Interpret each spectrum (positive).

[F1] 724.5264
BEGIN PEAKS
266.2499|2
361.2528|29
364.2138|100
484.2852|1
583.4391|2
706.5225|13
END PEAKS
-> Ion formula probably C41H75NO7P+. A better scan would help confirm this. Elutes at 20.2 min.

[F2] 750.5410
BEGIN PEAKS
266.2927|2
292.2725|1
361.2900|24 = C27H37+
364.2637|67 = C25H34NO+
387.3060|32
390.2747|100
484.3547|1
510.2988|1
609.5533|6
732.5718|20
END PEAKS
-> Ion formula probably C43H77NO7P+. Likely class: Glycerophospholipids. (p = 0.81). Elutes at 20.4 min.

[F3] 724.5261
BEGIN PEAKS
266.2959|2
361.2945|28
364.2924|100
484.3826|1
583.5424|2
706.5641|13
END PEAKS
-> Ion formula probably C41H75NO7P+. A better scan would help confirm this. Elutes at 20.4 min.

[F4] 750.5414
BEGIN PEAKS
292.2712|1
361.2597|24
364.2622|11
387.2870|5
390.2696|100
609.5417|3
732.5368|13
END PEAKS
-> Ion formula probably C43H77NO7P+. Elutes at 20.5 min.

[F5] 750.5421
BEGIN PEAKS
292.2957|2
361.2972|22 = C23H39NO2+•
364.3767|2
387.3156|1
390.3008|100 = C24H40NO3+
392.2991|1
484.2928|1
609.5825|3
626.5757|2
732.6136|12
END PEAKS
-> Tentatively the lipid PE 38:4 (C43H78NO8P, [M+H-H2O]+). (p = 0.60). Elutes at 20.7 min.

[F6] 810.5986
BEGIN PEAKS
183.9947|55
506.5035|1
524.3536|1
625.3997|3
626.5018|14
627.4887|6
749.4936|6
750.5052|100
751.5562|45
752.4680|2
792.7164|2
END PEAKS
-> Ion formula probably C46H85NO8P+. Elutes at 21.0 min.

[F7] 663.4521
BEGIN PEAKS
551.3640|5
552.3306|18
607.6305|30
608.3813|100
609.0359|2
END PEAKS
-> Composition C42H64O4P+; not identified further. A better scan would help confirm this. Much of the strong signal is not assigned to this ion. Elutes at 21.2 min.

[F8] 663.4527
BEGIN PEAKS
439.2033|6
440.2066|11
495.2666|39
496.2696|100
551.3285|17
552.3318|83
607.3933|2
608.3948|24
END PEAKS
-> Likely Tris(2,4-di-tert-butylphenyl)phosphate, CC(C)(C)c1ccc(OP(=O)(Oc2ccc(C(C)(C)C)cc2C(C)(C)C)Oc2ccc(C(C)(C)C)cc2C(C)(C)C)c(C(C)(C)C)c1 (C42H63O4P, [M+H]+). Elutes at 21.3 min.

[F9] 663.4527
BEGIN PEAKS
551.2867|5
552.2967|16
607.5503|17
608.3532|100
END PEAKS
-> Composition C42H64O4P+; not identified further. A better scan would help confirm this. Much of the strong signal is not assigned to this ion. Elutes at 21.3 min.

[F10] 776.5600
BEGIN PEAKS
184.0466|7
185.0225|1
294.3067|2
385.2576|34
392.2798|100 = C23H38NO4+
508.2714|1
635.4937|3
651.5312|3
652.5156|3
732.4978|1
758.5579|13
END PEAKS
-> Tentatively the lipid PE O-40:7 (C45H78NO7P, [M+H]+). A better scan would help confirm this. (p = 0.53). Elutes at 21.5 min.

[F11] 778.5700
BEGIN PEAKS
91.0542|7 = C7H7+
93.0695|8 = C7H9+
95.0853|8 = C7H11+
105.0698|6 = C8H9+
107.0854|5 = C8H11+
119.0854|7 = C9H11+
121.1010|8 = C9H13+
131.0850|6 = C10H11+
133.1010|6 = C10H13+
147.1164|4
184.0729|8 = C5H15NO4P+
292.2989|9 = C20H38N+
294.3144|7
295.3185|10
385.2740|22 = C25H37O3+
386.2769|44
387.2805|27
389.3049|100 = C25H41O3+
390.2768|18 = C20H41NO4P+
392.2912|7 = C20H43NO4P+
393.2952|10
394.2982|7
END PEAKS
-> Ion formula probably C45H81NO7P+. A better scan would help confirm this. (p = 0.73). Elutes at 21.6 min.

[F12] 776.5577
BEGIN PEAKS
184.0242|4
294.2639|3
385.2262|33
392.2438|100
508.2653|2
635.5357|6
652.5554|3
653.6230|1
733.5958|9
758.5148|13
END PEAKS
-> Ion formula probably C45H79NO7P+. Elutes at 21.7 min.

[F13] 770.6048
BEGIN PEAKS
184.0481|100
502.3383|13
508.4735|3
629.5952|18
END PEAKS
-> Ion formula probably C44H85NO7P+. Elutes at 21.9 min.

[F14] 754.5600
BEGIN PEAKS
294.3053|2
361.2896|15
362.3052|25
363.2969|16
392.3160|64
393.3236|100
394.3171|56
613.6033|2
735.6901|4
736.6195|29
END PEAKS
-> Ranked ion formulas (unconfirmed): C46H76NO7+ (79% of fragment height). If right, neutral C46H75NO7, [M+H]+. Assuming C46H76NO7+: peaks explained: 394.3171 C20H44NO6+, 392.3160 C24H42NO3+, 362.3052 C23H40NO2+, 361.2896 C27H37+. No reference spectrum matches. Elutes at 21.9 min.

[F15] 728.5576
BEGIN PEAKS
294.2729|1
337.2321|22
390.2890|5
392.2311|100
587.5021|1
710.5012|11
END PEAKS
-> Tentatively the lipid PE 36:1 (C41H80NO8P, [M+H-H2O]+). (p = 0.59). Elutes at 22.1 min.

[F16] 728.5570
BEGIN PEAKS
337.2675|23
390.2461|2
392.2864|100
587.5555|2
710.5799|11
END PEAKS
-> Ion formula probably C41H79NO7P+. A better scan would help confirm this. Elutes at 22.3 min.

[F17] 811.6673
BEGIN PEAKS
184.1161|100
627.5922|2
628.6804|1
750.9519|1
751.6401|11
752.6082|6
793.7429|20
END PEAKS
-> Ion formula probably C47H92N2O6P+. A better scan would help confirm this. Much of the strong signal is not assigned to this ion. Elutes at 22.5 min.

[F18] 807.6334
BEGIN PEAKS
146.9819|12 = C2H5NaO4P+
184.0733|2
584.5768|3
602.5872|2
624.5688|100 = C40H75NNaO2+
748.5616|29 = C42H80NNaO6P+ (loss of C3H9N)
807.6379|2 = C45H89N2NaO6P+ (precursor)
END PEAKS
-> Tentatively the lipid SM 40:2;O2 (C45H89N2O6P, [M+Na]+). (p = 0.51). Elutes at 22.5 min.

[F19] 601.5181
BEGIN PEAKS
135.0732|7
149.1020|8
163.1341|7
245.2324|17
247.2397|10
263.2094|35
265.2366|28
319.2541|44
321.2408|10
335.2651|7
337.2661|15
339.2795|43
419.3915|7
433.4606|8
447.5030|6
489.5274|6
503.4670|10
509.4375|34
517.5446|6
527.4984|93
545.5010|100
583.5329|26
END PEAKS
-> Ion formula probably C39H69O4+. Much of the strong signal is not assigned to this ion. Elutes at 22.5 min.

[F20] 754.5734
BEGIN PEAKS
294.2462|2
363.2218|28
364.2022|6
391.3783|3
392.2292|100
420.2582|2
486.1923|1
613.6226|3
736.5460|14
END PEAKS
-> Composition C43H81NO7P+; not identified further. A better scan would help confirm this. Elutes at 22.6 min.

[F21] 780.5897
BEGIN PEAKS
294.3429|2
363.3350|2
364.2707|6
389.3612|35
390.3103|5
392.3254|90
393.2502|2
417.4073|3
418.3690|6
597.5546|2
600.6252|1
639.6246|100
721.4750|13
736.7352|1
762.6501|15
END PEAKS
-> Ion formula probably C45H83NO7P+. Elutes at 22.6 min.

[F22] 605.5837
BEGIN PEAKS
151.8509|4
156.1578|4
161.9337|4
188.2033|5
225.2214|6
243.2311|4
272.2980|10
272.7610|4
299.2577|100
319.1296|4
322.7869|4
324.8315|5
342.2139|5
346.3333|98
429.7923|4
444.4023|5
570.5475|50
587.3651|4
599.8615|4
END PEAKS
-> Reads as inorganic or metal-containing ion. A better scan would help confirm this. (p = 0.78). Elutes at 22.7 min.

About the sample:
Organism or sample type: Homo sapiens
Acquired on: LTQ Velos ETD
Study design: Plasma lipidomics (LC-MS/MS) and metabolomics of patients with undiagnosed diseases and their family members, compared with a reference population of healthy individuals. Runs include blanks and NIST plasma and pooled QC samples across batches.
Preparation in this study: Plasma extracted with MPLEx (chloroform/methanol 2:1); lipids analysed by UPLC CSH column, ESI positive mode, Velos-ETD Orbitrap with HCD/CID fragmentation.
Method: LC-MS/MS lipidomics, positive mode
Clinical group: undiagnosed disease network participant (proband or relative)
Material: blood plasma
Project: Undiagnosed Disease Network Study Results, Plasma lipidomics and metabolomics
